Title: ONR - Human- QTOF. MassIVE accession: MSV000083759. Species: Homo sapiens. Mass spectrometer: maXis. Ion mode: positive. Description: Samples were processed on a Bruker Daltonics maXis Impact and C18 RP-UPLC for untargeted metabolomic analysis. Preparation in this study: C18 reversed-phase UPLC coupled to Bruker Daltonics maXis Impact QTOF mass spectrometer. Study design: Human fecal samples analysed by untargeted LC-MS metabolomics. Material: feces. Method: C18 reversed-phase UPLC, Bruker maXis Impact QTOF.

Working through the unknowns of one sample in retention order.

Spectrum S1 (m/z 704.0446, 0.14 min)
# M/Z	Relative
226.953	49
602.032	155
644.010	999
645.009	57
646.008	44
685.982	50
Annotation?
No formula scored well. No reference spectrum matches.

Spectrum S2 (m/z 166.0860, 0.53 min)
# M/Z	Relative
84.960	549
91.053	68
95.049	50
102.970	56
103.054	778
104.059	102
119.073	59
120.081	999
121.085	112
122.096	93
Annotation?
[M+H]+ of C9H11NO2, probably Phenylalanine, NC(Cc1ccccc1)C(=O)O. (p = 0.81).
Possible structures for C9H11NO2 [M+H]+ (probability): Phenylalanine, NC(Cc1ccccc1)C(=O)O, p=81%; something else, p=19%
Peaks: 95.049 C6H7O+ (loss of C3H5NO); 103.054 C8H7+ (loss of CH5NO2); 120.081 C8H10N+ phenylalanine immonium; 122.096 C8H12N+ (loss of CO2)

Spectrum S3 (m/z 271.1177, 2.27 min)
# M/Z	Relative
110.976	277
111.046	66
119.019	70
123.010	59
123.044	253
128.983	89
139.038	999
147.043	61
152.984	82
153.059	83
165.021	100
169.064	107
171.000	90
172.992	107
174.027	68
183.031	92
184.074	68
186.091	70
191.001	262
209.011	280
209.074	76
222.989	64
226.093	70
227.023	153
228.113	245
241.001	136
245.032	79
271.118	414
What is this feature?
Probably not a sample metabolite as such: calcium adduct ion, CaC8H22N3O3Na+. (p = 0.61)

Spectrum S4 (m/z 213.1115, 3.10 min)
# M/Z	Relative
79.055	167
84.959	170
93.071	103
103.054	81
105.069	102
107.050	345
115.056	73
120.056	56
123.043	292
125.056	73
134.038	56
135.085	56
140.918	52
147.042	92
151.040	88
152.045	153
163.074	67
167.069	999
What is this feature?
Ion formula probably C11H17O4+. This ion alone may not settle the call.

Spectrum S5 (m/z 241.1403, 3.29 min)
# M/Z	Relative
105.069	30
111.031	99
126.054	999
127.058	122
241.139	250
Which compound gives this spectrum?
No formula scored well. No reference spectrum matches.

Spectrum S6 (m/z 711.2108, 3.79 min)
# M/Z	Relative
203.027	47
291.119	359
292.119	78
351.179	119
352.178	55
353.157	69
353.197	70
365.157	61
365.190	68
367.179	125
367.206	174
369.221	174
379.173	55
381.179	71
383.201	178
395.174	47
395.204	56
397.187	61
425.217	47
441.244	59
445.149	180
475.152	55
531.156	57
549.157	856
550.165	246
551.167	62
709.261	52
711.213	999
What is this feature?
Ion formula probably C30H40NaO18+. This scan alone may not settle the call. (p = 0.71).
Peaks: 291.119 C14H20NaO5+; 353.157 C16H26NaO7+; 365.157 C17H26NaO7+; 365.190 C27H25O+; 367.206 C27H27O+; 369.221 C27H29O+; 379.173 C18H28NaO7+; 383.201 C27H27O2+; 395.204 C19H32NaO7+; 397.187 C20H29O8+; 425.217 C22H33O8+; 445.149 C23H25O9+; 531.156 C19H31O17+; 549.157 C24H30NaO13+; 550.165 C24H31NaO13+•; 711.213 C30H40NaO18+ (precursor)

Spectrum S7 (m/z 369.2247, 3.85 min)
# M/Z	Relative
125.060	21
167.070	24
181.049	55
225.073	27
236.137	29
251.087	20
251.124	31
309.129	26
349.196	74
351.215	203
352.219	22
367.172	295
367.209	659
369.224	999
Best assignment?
Likely formula C18H34O6 ([M+Na]+, ion C18H34NaO6+).

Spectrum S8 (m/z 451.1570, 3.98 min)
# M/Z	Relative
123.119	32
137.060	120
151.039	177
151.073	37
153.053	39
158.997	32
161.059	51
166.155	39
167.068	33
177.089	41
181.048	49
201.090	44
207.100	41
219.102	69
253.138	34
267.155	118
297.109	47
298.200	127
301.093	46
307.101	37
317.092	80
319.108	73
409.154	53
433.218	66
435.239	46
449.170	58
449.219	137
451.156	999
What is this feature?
Ion formula probably C20H28NaO10+.

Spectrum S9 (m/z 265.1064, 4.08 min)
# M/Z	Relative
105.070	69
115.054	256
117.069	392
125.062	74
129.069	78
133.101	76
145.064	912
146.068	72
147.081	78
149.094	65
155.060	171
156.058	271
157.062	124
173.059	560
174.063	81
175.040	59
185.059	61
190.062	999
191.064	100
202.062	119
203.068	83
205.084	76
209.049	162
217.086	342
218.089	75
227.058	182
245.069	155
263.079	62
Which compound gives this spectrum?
Likely formula C14H16O5 ([M+H]+, ion C14H17O5+). (p = 0.81).
Possible structures for C14H16O5 [M+H]+ (probability): COC(=O)C=CC=Cc1cc(OC)c(O)c(OC)c1, p=46%; [2,6-dimethoxy-4-[(E)-3-oxobut-1-enyl]phenyl] acetate, COc1cc(C=CC(C)=O)cc(OC)c1OC(C)=O, p=6%; something else, p=48%
Peaks: 105.070 C8H9+; 115.054 C9H7+; 117.069 C9H9+; 133.101 C10H13+; 145.064 C10H9O+; 156.058 C11H8O+•; 173.059 C11H9O2+ (loss of C3H8O3); 175.040 C10H7O3+ (loss of C4H10O2); 185.059 C12H9O2+ (loss of C2H8O3); 190.062 C11H10O3+•; 202.062 C12H10O3+•; 217.086 C13H13O3+ (loss of CH4O2)

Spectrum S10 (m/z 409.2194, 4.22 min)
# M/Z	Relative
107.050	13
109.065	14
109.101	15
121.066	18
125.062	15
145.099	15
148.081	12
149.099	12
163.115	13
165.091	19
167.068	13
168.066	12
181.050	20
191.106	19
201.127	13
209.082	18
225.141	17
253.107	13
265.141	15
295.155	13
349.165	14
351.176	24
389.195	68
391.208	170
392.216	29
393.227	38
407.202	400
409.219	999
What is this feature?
Ion formula probably C20H34NaO7+.

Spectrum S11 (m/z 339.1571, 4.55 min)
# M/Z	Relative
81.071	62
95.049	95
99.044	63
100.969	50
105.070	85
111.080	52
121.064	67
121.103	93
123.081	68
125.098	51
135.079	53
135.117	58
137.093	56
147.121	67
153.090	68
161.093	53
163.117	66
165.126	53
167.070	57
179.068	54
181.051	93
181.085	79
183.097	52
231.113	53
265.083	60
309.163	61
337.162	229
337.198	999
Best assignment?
By mass alone: 135.117 C10H15+, 123.081 C8H11O+, 105.070 C8H9+, 99.044 C5H7O2+, 95.049 C6H7O+. No formula scored well. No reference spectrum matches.

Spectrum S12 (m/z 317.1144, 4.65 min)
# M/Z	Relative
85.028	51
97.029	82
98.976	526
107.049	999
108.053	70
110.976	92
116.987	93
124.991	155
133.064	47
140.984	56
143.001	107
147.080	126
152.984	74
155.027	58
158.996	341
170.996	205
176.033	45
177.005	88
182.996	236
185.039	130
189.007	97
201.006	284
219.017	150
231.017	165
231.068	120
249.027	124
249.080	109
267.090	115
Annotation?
Reads as metal adduct ion. (p = 0.64)

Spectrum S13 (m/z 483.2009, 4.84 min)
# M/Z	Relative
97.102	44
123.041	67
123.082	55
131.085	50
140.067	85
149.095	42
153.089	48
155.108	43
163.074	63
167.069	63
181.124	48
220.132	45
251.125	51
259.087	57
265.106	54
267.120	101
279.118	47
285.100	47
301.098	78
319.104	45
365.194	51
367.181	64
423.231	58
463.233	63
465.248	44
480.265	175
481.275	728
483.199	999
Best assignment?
By mass alone: 131.085 C10H11+, 97.102 C7H13+. No formula scored well. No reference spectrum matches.

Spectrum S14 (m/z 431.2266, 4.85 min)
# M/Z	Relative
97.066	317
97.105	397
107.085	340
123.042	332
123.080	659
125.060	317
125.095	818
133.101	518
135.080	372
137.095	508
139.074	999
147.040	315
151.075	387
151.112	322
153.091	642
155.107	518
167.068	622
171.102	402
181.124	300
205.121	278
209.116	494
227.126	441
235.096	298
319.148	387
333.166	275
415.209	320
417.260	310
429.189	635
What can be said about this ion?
By mass alone: 155.107 C9H15O2+, 151.112 C10H15O+, 135.080 C9H11O+, 133.101 C10H13+, 125.060 C7H9O2+. No formula scored well. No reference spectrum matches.

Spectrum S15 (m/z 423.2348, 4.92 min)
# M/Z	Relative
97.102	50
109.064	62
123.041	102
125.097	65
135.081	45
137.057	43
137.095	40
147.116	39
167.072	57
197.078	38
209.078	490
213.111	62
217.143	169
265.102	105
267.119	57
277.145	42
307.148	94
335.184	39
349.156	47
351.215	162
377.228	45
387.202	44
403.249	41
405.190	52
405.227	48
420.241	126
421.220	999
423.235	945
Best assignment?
By mass alone: 125.097 C8H13O+. No formula scored well. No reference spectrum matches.
